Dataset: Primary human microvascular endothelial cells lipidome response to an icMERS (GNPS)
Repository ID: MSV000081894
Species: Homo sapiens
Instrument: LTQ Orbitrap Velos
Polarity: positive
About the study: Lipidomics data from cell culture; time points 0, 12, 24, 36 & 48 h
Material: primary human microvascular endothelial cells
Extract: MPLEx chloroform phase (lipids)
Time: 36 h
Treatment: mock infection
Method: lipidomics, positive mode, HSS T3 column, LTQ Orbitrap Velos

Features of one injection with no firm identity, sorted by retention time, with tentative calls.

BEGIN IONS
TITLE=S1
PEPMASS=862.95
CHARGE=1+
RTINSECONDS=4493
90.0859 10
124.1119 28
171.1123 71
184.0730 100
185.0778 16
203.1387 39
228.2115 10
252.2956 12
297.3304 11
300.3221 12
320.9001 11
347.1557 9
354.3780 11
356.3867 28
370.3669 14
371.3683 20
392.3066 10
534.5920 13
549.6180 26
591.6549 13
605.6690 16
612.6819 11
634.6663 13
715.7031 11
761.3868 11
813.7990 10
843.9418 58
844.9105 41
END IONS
Small ions: 171.1123 C8H15N2O2+, 124.1119 C8H14N+.

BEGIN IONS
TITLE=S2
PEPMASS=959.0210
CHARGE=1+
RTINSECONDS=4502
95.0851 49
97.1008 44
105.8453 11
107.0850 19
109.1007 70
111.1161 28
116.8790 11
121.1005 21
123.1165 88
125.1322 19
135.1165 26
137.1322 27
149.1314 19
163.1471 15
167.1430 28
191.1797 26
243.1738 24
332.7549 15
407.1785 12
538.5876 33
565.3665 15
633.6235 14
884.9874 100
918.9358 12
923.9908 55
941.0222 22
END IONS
Small ions: 167.1430 C11H19O+, 137.1322 C10H17+, 135.1165 C10H15+, 123.1165 C9H15+, 111.1161 C8H15+, 109.1007 C8H13+, 97.1008 C7H13+, 95.0851 C7H11+.

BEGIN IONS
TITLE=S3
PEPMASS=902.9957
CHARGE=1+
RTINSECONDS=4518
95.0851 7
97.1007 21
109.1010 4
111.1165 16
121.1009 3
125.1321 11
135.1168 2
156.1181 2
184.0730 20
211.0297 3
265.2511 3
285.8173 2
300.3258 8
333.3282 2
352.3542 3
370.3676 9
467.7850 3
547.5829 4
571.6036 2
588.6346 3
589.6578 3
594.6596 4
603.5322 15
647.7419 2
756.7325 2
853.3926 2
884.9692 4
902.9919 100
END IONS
Small ions: 135.1168 C10H15+, 125.1321 C9H17+, 121.1009 C9H13+, 111.1165 C8H15+, 109.1010 C8H13+, 97.1007 C7H13+, 95.0851 C7H11+.

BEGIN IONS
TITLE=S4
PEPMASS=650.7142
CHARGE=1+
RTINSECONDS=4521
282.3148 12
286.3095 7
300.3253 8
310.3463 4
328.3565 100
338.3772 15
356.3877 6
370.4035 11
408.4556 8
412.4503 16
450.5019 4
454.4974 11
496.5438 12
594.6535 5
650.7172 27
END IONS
No annotation.

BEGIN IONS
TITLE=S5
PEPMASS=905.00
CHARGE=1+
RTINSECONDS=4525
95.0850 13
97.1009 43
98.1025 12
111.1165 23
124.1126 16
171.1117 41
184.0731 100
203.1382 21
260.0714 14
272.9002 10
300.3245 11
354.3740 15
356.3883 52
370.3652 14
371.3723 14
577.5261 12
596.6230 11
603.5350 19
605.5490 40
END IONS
Small ions: 111.1165 C8H15+, 97.1009 C7H13+, 95.0850 C7H11+.

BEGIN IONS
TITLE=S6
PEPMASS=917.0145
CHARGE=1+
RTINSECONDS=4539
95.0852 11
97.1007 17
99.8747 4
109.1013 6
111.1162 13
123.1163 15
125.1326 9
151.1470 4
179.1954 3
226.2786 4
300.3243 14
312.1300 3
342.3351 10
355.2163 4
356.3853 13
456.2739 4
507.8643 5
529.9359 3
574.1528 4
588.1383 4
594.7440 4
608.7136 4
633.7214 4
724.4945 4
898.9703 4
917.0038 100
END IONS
Small ions: 151.1470 C11H19+, 125.1326 C9H17+, 123.1163 C9H15+, 111.1162 C8H15+, 109.1013 C8H13+, 97.1007 C7H13+, 95.0852 C7H11+.

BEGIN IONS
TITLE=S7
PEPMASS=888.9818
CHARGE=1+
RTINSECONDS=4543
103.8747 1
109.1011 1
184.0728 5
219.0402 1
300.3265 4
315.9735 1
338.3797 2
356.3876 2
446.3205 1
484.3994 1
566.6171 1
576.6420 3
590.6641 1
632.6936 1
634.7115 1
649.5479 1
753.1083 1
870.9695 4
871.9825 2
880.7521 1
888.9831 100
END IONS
Small ions: 109.1011 C8H13+.

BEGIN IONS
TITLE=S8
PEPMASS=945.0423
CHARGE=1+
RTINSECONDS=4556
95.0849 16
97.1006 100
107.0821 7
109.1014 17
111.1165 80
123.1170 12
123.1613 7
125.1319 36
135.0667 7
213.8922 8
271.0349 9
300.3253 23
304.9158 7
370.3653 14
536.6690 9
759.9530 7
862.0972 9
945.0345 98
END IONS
Small ions: 125.1319 C9H17+, 123.1170 C9H15+, 111.1165 C8H15+, 109.1014 C8H13+, 97.1006 C7H13+, 95.0849 C7H11+.

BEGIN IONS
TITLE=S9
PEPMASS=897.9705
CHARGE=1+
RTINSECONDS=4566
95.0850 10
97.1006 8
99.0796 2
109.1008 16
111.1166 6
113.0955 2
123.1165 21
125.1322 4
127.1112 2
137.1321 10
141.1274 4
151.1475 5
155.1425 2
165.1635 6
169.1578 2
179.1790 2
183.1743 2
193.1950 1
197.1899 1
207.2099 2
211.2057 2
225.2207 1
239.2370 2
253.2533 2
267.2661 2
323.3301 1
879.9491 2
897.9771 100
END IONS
Small ions: 165.1635 C12H21+, 151.1475 C11H19+, 137.1321 C10H17+, 123.1165 C9H15+, 111.1166 C8H15+, 109.1008 C8H13+, 97.1006 C7H13+, 95.0850 C7H11+.

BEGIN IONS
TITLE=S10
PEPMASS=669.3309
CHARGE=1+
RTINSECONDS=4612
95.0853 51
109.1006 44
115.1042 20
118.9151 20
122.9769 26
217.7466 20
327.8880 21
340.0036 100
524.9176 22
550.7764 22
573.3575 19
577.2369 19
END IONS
Small ions: 109.1006 C8H13+, 95.0853 C7H11+.

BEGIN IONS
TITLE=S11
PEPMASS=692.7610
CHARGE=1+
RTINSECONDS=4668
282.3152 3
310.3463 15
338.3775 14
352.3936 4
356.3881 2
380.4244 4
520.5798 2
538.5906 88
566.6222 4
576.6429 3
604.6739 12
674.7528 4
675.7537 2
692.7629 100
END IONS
Likely inorganic or metal-containing ion. A better scan would help confirm this. Estimated probability 0.78.

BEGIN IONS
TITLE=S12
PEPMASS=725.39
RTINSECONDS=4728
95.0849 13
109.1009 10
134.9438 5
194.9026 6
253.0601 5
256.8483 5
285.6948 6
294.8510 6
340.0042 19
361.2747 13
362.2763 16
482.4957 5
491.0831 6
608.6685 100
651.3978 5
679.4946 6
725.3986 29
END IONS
Small ions: 109.1009 C8H13+, 95.0849 C7H11+.

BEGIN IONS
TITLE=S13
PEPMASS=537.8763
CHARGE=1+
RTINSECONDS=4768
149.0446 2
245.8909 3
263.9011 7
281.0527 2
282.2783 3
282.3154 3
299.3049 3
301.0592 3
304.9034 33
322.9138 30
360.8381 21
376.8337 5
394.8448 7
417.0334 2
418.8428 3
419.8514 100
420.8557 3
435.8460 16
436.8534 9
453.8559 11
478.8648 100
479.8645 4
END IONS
Likely inorganic or metal-containing ion. Estimated probability 0.80.

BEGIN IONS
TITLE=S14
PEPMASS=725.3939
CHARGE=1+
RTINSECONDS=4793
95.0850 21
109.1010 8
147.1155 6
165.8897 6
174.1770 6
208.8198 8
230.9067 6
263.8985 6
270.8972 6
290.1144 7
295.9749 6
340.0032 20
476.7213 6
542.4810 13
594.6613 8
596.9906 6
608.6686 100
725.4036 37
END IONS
Small ions: 109.1010 C8H13+, 95.0850 C7H11+.

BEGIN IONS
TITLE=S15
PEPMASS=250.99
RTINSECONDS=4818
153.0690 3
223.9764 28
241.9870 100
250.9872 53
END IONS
Likely inorganic or metal-containing ion. Estimated probability 0.80.
